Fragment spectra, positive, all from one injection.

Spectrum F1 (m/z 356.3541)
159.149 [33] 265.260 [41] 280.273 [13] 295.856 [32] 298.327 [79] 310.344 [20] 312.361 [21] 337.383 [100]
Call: Ion formula probably C22H46NO2+. Some main peaks are unassigned, so the spectrum may be mixed. Retention time: 16.4 min.

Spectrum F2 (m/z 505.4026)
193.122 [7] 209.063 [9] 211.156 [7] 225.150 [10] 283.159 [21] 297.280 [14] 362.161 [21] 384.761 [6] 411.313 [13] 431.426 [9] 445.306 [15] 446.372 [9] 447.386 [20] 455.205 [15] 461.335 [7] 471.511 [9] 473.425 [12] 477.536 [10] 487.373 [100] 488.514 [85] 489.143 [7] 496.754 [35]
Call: Ion formula probably C30H53N2O4+. A better scan would help confirm this. Some main peaks are unassigned, so the spectrum may be mixed. Retention time: 16.4 min.

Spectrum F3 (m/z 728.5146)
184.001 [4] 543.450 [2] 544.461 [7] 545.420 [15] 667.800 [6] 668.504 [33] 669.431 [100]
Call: Ion formula probably C38H74NNaO8P+. What was isolated is the M+2 isotope of that ion. Retention time: 16.5 min.

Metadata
Organism: Homo sapiens
Acquired on: LTQ Orbitrap Velos
Sample: material: cells; strain: HEK293T; treatment: viral protein NSP8 plasmid; time: 48 h
Title: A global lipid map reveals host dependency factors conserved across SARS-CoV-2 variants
